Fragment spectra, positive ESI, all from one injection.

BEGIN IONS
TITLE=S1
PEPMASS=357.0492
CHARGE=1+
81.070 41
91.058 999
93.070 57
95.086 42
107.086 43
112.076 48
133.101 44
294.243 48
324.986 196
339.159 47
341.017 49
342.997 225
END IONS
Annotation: Small ions: 93.070 C7H9+. Formula candidates: C15H18ClN2O2S2+ (56% of fragment height). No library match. Retention time: 8.4 min.

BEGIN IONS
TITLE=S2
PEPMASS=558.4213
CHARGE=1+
99.081 66 C6H11O+
101.097 47 C6H13O+
115.076 206 C6H11O2+
117.091 999 C6H13O2+
175.133 397 C9H19O3+
233.175 157 C12H25O4+
291.216 42
END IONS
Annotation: Tentatively PPG (9), CC(O)COC(C)COC(C)COC(C)COC(C)COC(C)COC(C)COC(C)COC(C)CO (C27H56O10, [M+NH4]+). (p = 0.67). Retention time: 8.5 min.
Structure candidates for C27H56O10 [M+NH4]+, most likely first: 0.67 PPG (9), CC(O)COC(C)COC(C)COC(C)COC(C)COC(C)COC(C)COC(C)COC(C)CO; 0.33 not listed

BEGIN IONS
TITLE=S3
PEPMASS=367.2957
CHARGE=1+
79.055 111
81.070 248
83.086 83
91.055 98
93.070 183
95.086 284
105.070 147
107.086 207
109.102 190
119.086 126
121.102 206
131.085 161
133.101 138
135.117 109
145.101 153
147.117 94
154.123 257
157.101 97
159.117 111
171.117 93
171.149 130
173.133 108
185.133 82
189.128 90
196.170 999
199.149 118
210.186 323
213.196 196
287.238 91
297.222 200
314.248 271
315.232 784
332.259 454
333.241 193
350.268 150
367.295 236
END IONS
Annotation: Neutral losses: H2O + NH3 to 332.259. Formula candidates: C21H39N2O3+ (55% of fragment height). If right, neutral C21H38N2O3, [M+H]+. Assuming C21H39N2O3+: fragment formulas: 332.259 C21H34NO2+, 314.248 C21H32NO+, 287.238 C20H31O+, 213.196 C12H25N2O+, 210.186 C13H24NO+, 199.149 C15H19+, 196.170 C12H22NO+, 189.128 C13H17O+, 185.133 C14H17+, 173.133 C13H17+, 171.149 C9H19N2O+, 171.117 C13H15+, 159.117 C12H15+, 157.101 C12H13+, 154.123 C9H16NO+, 147.117 C11H15+, 145.101 C11H13+, 135.117 C10H15+, 133.101 C10H13+, 131.085 C10H11+, 121.102 C9H13+, 119.086 C9H11+, 109.102 C8H13+, 107.086 C8H11+, 105.070 C8H9+, 95.086 C7H11+, 93.070 C7H9+, 91.055 C7H7+, 83.086 C6H11+, 81.070 C6H9+, 79.055 C6H7+. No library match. Retention time: 8.6 min.

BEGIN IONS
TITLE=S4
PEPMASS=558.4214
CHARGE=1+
99.081 63 C6H11O+
101.097 47 C6H13O+
115.076 183 C6H11O2+
117.091 999 C6H13O2+
175.133 458 C9H19O3+
233.175 189 C12H25O4+
END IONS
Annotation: Tentatively PPG (9), CC(O)COC(C)COC(C)COC(C)COC(C)COC(C)COC(C)COC(C)COC(C)CO (C27H56O10, [M+NH4]+). (p = 0.67). Retention time: 8.6 min.
Structure candidates for C27H56O10 [M+NH4]+, most likely first: 0.67 PPG (9), CC(O)COC(C)COC(C)COC(C)COC(C)COC(C)COC(C)COC(C)COC(C)CO; 0.33 not listed

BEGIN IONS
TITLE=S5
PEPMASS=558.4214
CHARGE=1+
97.065 53 C6H9O+
99.081 54 C6H11O+
101.097 46 C6H13O+
115.076 243 C6H11O2+
117.091 999 C6H13O2+
175.133 379 C9H19O3+
233.175 186 C12H25O4+
291.218 43 C15H31O5+
END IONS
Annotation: Tentatively PPG (9), CC(O)COC(C)COC(C)COC(C)COC(C)COC(C)COC(C)COC(C)COC(C)CO (C27H56O10, [M+NH4]+). Likely class: Organooxygen compounds. (p = 0.67). Retention time: 8.7 min.
Structure candidates for C27H56O10 [M+NH4]+, most likely first: 0.67 PPG (9), CC(O)COC(C)COC(C)COC(C)COC(C)COC(C)COC(C)COC(C)COC(C)CO; 0.33 not listed

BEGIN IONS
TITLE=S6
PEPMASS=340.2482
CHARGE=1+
79.055 112 C6H7+
81.071 201 C6H9+
93.070 185 C7H9+
95.086 284 C7H11+
105.070 123 C8H9+
107.086 162 C8H11+
109.102 232 C8H13+
119.086 101 C9H11+
121.102 197 C9H13+
126.092 281 C7H12NO+
133.102 193 C10H13+
135.117 154 C10H15+
140.107 369 C8H14NO+
144.102 198 C7H14NO2+
145.101 91 C11H13+
147.117 109 C11H15+
154.123 999 C9H16NO+
158.118 224 C8H16NO2+
159.117 94 C12H15+
161.096 114 C11H13O+
168.138 355 C10H18NO+
171.117 91 C13H15+
172.133 895 C9H18NO2+
175.112 117 C12H15O+
186.149 233 C10H20NO2+
217.074 95
237.164 97 C18H21+
249.099 218
255.173 198
272.200 201
273.185 382 C18H25O2+ (CH9NO2 lost)
287.200 203 C19H27O2+ (2 H2O + NH3 lost)
290.211 526 C18H28NO2+ (CH6O2 lost)
305.212 157 C19H29O3+ (H2O + NH3 lost)
308.220 136
322.238 155 C19H32NO3+ (H2O lost)
END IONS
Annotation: Ion C19H34NO4+, likely [M+H]+ of C19H33NO4; structure open. (p = 0.87). Retention time: 8.7 min.

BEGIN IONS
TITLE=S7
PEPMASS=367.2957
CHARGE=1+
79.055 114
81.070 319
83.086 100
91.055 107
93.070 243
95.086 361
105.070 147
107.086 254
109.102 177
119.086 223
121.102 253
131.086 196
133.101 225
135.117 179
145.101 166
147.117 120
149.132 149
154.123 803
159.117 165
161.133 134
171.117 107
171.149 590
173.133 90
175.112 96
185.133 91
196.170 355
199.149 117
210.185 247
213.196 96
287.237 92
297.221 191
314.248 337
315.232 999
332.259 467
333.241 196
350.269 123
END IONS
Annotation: Neutral losses: H2O + NH3 to 332.259. Small ions: 161.133 C12H17+, 159.117 C12H15+, 154.123 C9H16NO+, 147.117 C11H15+, 145.101 C11H13+, 135.117 C10H15+, 133.101 C10H13+, 131.086 C10H11+, 121.102 C9H13+, 119.086 C9H11+, 109.102 C8H13+, 107.086 C8H11+, 105.070 C8H9+, 95.086 C7H11+, 93.070 C7H9+, 91.055 C7H7+, 83.086 C6H11+, 81.070 C6H9+, 79.055 C6H7+. No confident formula. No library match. Retention time: 8.7 min.

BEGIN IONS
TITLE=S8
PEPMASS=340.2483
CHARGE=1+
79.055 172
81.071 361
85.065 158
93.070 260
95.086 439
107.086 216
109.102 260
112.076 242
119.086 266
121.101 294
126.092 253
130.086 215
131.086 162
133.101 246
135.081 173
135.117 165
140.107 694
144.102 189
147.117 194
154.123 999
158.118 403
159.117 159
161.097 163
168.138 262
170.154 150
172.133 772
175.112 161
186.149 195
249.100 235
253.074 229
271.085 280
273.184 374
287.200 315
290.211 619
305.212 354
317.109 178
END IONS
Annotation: Neutral losses: H2O + NH3 to 305.212. Formula candidates: C19H34NO4+ (78% of fragment height). Assuming C19H34NO4+: peaks explained: 305.212 C19H29O3+, 290.211 C18H28NO2+, 186.149 C10H20NO2+, 175.112 C12H15O+, 172.133 C9H18NO2+, 170.154 C10H20NO+, 168.138 C10H18NO+, 161.097 C11H13O+, 159.117 C12H15+, 158.118 C8H16NO2+, 154.123 C9H16NO+, 147.117 C11H15+, 144.102 C7H14NO2+, 140.107 C8H14NO+, 135.117 C10H15+, 135.081 C9H11O+, 133.101 C10H13+, 131.086 C10H11+, 130.086 C6H12NO2+, 126.092 C7H12NO+, 121.101 C9H13+, 119.086 C9H11+, 112.076 C6H10NO+, 109.102 C8H13+, 107.086 C8H11+, 95.086 C7H11+, 93.070 C7H9+, 85.065 C5H9O+, 81.071 C6H9+, 79.055 C6H7+. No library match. Retention time: 8.8 min.

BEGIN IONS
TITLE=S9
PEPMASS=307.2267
79.055 75 C6H7+
81.070 145 C6H9+
91.055 68 C7H7+
93.070 131 C7H9+
95.086 154 C7H11+
97.102 67 C7H13+
105.034 119 C7H5O+
105.070 136 C8H9+
107.086 162 C8H11+
109.065 136 C7H9O+
109.102 78 C8H13+
115.112 242 C7H15O+
117.091 188 C6H13O2+
119.086 134 C9H11+
121.102 102 C9H13+
123.081 77 C8H11O+
133.065 66 C9H9O+
133.101 81 C10H13+
135.081 76 C9H11O+
135.117 69 C10H15+
145.101 83 C11H13+
147.117 104 C11H15+
149.133 70 C11H17+
151.076 92 C9H11O2+
159.117 74 C12H15+
161.132 81 C12H17+
163.112 130 C11H15O+
165.127 105 C11H17O+
173.133 79 C13H17+
173.154 286 C10H21O2+
177.127 65 C12H17O+
225.043 65
261.226 160
271.206 73 C19H27O+ (2 H2O lost)
289.181 70
289.221 999
END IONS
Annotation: Composition C19H31O3+; not identified further. (p = 1.00). Retention time: 8.9 min.

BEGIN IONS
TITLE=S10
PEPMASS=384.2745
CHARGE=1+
93.071 44 C7H9+
95.086 168 C7H11+
97.102 94 C7H13+
109.102 74 C8H13+
140.107 999 C8H14NO+
154.123 781 C9H16NO+
158.118 313 C8H16NO2+
172.133 260 C9H18NO2+
196.170 171 C12H22NO+
214.181 48 C12H24NO2+
348.253 197
366.264 85
END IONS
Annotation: Ion C21H38NO5+, likely [M+H]+ of C21H37NO5; structure open. This scan alone may not settle the call. (p = 0.87). Retention time: 8.9 min.
Structure candidates for C21H37NO5 [M+H]+, most likely first: 0.10 O=C(O)CCCCCCCCCCCC(=O)NCC1CCC(C(=O)O)CC1 (in silico); 0.90 not listed

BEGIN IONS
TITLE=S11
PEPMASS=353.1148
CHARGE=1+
95.086 41 C7H11+
103.076 999 C5H11O2+
251.047 200 C12H12O4P+
END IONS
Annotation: Ion C17H22O6P+, likely [M+H]+ of C17H21O6P; structure open. (p = 0.70). Retention time: 9.0 min.
Structure candidates for C17H21O6P [M+H]+, most likely first: 0.18 COCCOCCOP(=O)(Oc1ccccc1)Oc1ccccc1 (in silico); 0.82 not listed

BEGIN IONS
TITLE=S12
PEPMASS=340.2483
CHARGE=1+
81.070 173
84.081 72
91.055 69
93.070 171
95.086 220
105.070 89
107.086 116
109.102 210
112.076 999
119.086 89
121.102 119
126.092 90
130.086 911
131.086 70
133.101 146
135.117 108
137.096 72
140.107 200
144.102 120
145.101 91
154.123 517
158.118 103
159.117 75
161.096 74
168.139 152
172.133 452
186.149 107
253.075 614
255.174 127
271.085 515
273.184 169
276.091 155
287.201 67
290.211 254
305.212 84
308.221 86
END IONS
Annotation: Small ions: 168.139 C10H18NO+, 158.118 C8H16NO2+, 144.102 C7H14NO2+, 140.107 C8H14NO+, 137.096 C9H13O+, 135.117 C10H15+, 133.101 C10H13+, 131.086 C10H11+, 130.086 C6H12NO2+, 126.092 C7H12NO+, 121.102 C9H13+, 119.086 C9H11+, 112.076 C6H10NO+, 109.102 C8H13+, 107.086 C8H11+, 105.070 C8H9+, 95.086 C7H11+, 93.070 C7H9+, 91.055 C7H7+, 84.081 C5H10N+, 81.070 C6H9+. No confident formula. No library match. Retention time: 9.0 min.

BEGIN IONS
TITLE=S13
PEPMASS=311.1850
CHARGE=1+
103.076 161 C5H11O2+
111.044 54 C6H7O2+
153.055 96 C8H9O3+
181.050 45 C9H9O4+
191.107 45 C12H15O2+
199.073 68
209.117 999 C12H17O3+
237.112 769 C13H17O4+ (C4H10O lost)
255.122 113 C13H19O5+ (C4H8 lost)
293.179 55
311.187 62 C17H27O5+ (precursor)
END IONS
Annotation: Ion C17H27O5+, likely [M+H]+ of C17H26O5; structure open. (p = 0.81). Retention time: 9.0 min.

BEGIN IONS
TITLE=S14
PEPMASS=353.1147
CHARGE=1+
103.076 999 C5H11O2+
251.047 200 C12H12O4P+
END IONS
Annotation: Ion C17H22O6P+, likely [M+H]+ of C17H21O6P; structure open. (p = 0.74). Retention time: 9.1 min.
Structure candidates for C17H21O6P [M+H]+, most likely first: 0.18 COCCOCCOP(=O)(Oc1ccccc1)Oc1ccccc1 (in silico); 0.82 not listed

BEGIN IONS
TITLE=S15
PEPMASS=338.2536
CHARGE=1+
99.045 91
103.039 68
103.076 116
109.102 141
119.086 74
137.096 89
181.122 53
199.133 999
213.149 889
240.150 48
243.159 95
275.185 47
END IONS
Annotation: Ion C16H36NO6+, likely [M+NH4]+ of C16H32O6; structure open. Much of the strong signal is not assigned to this ion. Retention time: 9.1 min.

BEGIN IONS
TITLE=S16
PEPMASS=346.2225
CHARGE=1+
75.000 192
79.055 201 C6H7+
81.071 281 C6H9+
83.086 178 C6H11+
91.055 365 C7H7+
93.070 358 C7H9+
95.050 146 C6H7O+
95.086 355 C7H11+
99.081 113 C6H11O+
102.995 196
105.070 162 C8H9+
107.086 339 C8H11+
109.102 977 C8H13+
111.081 163 C7H11O+
113.060 351 C6H9O2+
119.086 302 C9H11+
121.102 176 C9H13+
125.096 129 C8H13O+
133.101 330 C10H13+
145.101 129 C11H13+
147.117 242 C11H15+
149.096 131 C10H13O+
151.076 113 C9H11O2+
151.112 415 C10H15O+
155.107 652 C9H15O2+
172.133 845 C9H18NO2+
173.118 843 C9H17O3+
177.128 170 C12H17O+
229.099 249
246.126 165 C15H18O3+•
247.109 229
254.248 151
265.216 120
275.200 500
292.227 677
293.211 999
END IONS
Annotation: Tentative composition C17H32NO6+. The call may need more than this one scan. (p = 0.65). Retention time: 9.1 min.

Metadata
Source given for the study: environmental samples
Acquired on: Q Exactive
Preparation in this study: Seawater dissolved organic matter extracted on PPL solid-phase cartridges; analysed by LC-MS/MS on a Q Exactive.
Sample: material: seawater dissolved organic matter (PPL extract); extract: PPL solid phase extraction; setting: coastal survey (MBHUI)
Data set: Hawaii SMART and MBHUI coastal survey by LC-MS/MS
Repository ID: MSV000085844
